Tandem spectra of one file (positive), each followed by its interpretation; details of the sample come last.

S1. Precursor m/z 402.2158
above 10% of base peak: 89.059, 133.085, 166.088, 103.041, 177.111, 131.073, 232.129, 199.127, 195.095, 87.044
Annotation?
Reads as magnesium adduct ion (MgC12H34N4O9+). Estimated probability 0.68. Elutes at 196 s.

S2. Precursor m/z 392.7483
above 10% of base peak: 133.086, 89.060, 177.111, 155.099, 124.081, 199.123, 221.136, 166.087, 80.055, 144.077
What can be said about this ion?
By mass alone: 89.060 C4H9O2+. Formula: undetermined. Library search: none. Elutes at 195 s.

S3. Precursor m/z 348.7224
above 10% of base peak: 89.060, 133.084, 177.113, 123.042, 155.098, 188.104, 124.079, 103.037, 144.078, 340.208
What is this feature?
By mass alone: 103.037 C4H7O3+, 89.060 C4H9O2+. Formula: undetermined. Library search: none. Elutes at 188 s.

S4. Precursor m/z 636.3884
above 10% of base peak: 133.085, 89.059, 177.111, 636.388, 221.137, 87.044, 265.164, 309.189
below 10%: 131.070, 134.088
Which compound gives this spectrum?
By mass alone: 89.059 C4H9O2+, 87.044 C4H7O2+. Formula: undetermined. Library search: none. Elutes at 183 s.

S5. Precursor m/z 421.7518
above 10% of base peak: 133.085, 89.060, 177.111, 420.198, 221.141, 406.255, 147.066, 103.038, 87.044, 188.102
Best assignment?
By mass alone: 103.038 C4H7O3+, 89.060 C4H9O2+, 87.044 C4H7O2+. Formula: undetermined. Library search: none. Elutes at 198 s.

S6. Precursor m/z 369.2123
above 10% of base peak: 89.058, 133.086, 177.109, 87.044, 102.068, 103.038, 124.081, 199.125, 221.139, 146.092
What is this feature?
Reads as magnesium adduct ion (MgC15H36NO5Cl+). Estimated probability 0.52. Elutes at 192 s.

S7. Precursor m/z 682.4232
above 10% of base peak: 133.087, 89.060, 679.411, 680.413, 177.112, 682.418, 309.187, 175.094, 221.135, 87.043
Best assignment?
Tentative composition C29H64NO16+. Estimated probability 0.85. Elutes at 185 s.
Peak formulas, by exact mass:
87.043 = C4H7O2+
89.060 = C4H9O2+
177.112 = C8H17O4+
309.187 = C14H29O7+
682.418 = precursor

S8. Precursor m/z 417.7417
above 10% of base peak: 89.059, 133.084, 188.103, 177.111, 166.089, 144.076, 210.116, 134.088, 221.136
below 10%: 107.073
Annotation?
By mass alone: 89.059 C4H9O2+. Formula: undetermined. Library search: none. Elutes at 197 s.

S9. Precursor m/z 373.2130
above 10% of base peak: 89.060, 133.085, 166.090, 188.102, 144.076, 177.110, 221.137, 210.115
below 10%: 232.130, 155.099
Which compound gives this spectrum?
Reads as magnesium adduct ion (MgC11H33N4O8+). Estimated probability 0.58. Elutes at 190 s.

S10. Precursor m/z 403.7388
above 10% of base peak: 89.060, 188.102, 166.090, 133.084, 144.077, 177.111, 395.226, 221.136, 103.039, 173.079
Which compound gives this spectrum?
By mass alone: 103.039 C4H7O3+, 89.060 C4H9O2+. Formula: undetermined. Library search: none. Elutes at 195 s.

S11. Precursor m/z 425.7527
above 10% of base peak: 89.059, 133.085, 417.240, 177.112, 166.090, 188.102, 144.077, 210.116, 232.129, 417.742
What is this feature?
By mass alone: 89.059 C4H9O2+. Formula: undetermined. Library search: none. Elutes at 196 s.

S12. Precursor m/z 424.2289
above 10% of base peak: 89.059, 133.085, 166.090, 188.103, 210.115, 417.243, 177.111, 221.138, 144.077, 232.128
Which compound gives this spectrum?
Reads as magnesium adduct ion (MgC16H37N4O5Cl+). Estimated probability 0.66. Elutes at 197 s.

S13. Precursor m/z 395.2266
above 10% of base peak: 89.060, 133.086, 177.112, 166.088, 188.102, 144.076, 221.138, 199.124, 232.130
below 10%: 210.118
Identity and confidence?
By mass alone: 89.060 C4H9O2+. Formula: undetermined. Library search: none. Elutes at 195 s.

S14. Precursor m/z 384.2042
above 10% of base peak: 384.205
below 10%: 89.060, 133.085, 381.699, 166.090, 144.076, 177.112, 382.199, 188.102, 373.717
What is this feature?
By mass alone: 144.076 C5H10N3O2+, 89.060 C4H9O2+. Formula: undetermined. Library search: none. Elutes at 190 s.

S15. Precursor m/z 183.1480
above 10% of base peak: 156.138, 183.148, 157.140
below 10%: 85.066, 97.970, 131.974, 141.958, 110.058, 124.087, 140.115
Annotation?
C10H19N2O+; most likely C10H18N2O as [M+H]+. No structure assigned. This scan alone may not settle the call. Estimated probability 0.90. Elutes at 195 s.
Peak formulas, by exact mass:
156.138 = C9H18NO+ loss of HCN
183.148 = precursor

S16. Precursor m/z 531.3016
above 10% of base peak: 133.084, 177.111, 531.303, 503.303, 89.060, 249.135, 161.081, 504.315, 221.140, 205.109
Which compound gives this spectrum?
C23H47O13+; most likely C23H46O13 as [M+H]+. No structure assigned. Estimated probability 0.74. Elutes at 185 s.
Candidates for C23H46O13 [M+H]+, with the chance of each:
O=C(O)CCOCCOCCOCCOCCOCCOCCOCCOCCOCCOCCO, p=39%
COC(=O)COCCOCCOCCOCCOCCOCCOCCOCCOCCOCCO, p=12%
CC(OCCOCCOCCOCCOCCOCCOCCOCCOCCOCCO)C(=O)O, p=9%
not listed, p=40%
Peak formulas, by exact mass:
89.060 = C4H9O2+
133.084 = C6H13O3+
161.081 = C7H13O4+
177.111 = C8H17O4+
503.303 = C22H47O12+ loss of CO
531.303 = precursor

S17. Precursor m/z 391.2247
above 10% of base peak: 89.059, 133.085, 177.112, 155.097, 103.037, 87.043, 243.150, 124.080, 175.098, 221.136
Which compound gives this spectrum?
Reads as magnesium adduct ion (MgC14H36N2O7Na+). Estimated probability 0.58. Elutes at 196 s.

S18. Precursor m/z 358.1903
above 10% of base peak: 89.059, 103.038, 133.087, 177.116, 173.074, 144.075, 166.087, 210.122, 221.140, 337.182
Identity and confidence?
By mass alone: 166.087 C9H12NO2+, 144.075 C5H10N3O2+, 103.038 C4H7O3+, 89.059 C4H9O2+. Formula: undetermined. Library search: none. Elutes at 189 s.

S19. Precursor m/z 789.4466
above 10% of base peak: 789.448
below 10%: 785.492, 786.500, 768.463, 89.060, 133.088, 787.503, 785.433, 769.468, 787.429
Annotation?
Tentative composition C34H70NaO18+. This ion alone may not settle the call. Elutes at 194 s.

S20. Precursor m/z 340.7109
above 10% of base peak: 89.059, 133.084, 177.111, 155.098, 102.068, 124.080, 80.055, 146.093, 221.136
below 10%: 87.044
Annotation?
By mass alone: 89.059 C4H9O2+, 87.044 C4H7O2+. Formula: undetermined. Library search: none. Elutes at 188 s.

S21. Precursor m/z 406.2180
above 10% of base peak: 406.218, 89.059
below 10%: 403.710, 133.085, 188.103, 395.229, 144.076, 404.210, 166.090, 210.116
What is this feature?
Reads as magnesium adduct ion (MgC16H35N4O4Cl+). Estimated probability 0.51. Elutes at 193 s.

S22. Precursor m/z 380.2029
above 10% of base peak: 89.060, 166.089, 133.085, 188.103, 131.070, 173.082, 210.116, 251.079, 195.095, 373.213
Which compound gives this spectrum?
Reads as magnesium adduct ion (MgC17H30N3O5+). Estimated probability 0.62. Elutes at 192 s.

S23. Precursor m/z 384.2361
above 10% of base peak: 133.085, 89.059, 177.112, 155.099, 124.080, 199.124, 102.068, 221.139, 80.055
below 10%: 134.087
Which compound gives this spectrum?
Tentative composition C20H34NO6+. This ion alone may not settle the call. Estimated probability 0.60. Elutes at 195 s.
Peak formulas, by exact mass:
89.059 = C4H9O2+
133.085 = C6H13O3+
177.112 = C8H17O4+
221.139 = C13H19NO2+•

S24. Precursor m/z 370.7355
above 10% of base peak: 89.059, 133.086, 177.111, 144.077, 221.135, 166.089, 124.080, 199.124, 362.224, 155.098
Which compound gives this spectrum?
By mass alone: 89.059 C4H9O2+. Formula: undetermined. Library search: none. Elutes at 190 s.

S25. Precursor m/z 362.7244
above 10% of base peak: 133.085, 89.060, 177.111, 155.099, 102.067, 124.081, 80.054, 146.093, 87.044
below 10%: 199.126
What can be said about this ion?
By mass alone: 89.060 C4H9O2+, 87.044 C4H7O2+. Formula: undetermined. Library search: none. Elutes at 191 s.

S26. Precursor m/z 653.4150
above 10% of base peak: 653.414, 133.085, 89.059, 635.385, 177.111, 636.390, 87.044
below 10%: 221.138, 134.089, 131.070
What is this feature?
By mass alone: 89.059 C4H9O2+, 87.044 C4H7O2+. Formula: undetermined. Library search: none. Elutes at 182 s.

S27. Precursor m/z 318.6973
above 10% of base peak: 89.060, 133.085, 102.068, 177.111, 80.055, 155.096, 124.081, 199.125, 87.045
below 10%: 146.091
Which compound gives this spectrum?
By mass alone: 89.060 C4H9O2+. Formula: undetermined. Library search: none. Elutes at 184 s.

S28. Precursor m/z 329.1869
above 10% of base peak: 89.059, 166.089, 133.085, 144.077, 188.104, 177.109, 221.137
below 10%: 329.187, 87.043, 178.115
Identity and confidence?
By mass alone: 89.059 C4H9O2+, 87.043 C4H7O2+. Formula: undetermined. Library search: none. Elutes at 184 s.

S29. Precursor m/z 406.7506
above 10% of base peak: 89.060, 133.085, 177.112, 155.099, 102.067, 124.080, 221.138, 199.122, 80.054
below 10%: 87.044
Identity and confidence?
By mass alone: 89.060 C4H9O2+, 87.044 C4H7O2+. Formula: undetermined. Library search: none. Elutes at 196 s.

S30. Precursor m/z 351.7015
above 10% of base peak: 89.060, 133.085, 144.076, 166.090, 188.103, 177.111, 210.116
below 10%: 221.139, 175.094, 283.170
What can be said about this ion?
By mass alone: 89.060 C4H9O2+. Formula: undetermined. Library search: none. Elutes at 186 s.

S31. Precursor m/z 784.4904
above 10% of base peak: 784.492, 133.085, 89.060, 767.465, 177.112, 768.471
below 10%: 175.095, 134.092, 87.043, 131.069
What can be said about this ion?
Likely HO-PEG17-OH, OCCOCCOCCOCCOCCOCCOCCOCCOCCOCCOCCOCCOCCOCCOCCOCCOCCO (C34H70O18, [M+NH4]+). Estimated probability 0.80. Elutes at 193 s.
Candidates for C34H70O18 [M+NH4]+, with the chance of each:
HO-PEG17-OH, OCCOCCOCCOCCOCCOCCOCCOCCOCCOCCOCCOCCOCCOCCOCCOCCOCCO, p=80%
not listed, p=20%
Peak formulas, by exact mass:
87.043 = C4H7O2+
89.060 = C4H9O2+
131.069 = C6H11O3+
133.085 = C6H13O3+
175.095 = C8H15O4+
177.112 = C8H17O4+
767.465 = C34H71O18+ loss of NH3
784.492 = precursor

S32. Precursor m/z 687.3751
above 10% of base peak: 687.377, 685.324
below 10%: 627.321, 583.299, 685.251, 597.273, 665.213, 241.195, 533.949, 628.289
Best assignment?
Tentative composition C29H60NaO16+. This ion alone may not settle the call. Elutes at 185 s.

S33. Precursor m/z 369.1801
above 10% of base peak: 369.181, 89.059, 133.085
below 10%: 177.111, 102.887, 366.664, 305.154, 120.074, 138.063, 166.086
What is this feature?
C21H25N2O4+; most likely C21H24N2O4 as [M+H]+. No structure assigned. Elutes at 189 s.

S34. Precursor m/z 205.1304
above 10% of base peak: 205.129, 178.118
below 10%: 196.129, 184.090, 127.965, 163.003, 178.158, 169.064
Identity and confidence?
The ion is C10H18N2NaO+. This scan alone may not settle the call. Estimated probability 0.92. Elutes at 195 s.
Peak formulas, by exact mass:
178.118 = C9H17NNaO+ loss of HCN
205.129 = precursor

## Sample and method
Sample origin: Homo sapiens
Acquired on: maXis impact HD
Preparation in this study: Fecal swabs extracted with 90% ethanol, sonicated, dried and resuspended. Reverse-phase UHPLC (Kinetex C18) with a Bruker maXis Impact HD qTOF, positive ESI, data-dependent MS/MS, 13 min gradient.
Material: stool (fecal swab)
Method: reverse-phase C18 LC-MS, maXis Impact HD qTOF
Extract: 90% ethanol-water
Title: American Gut Phase 1 - Metabolomics
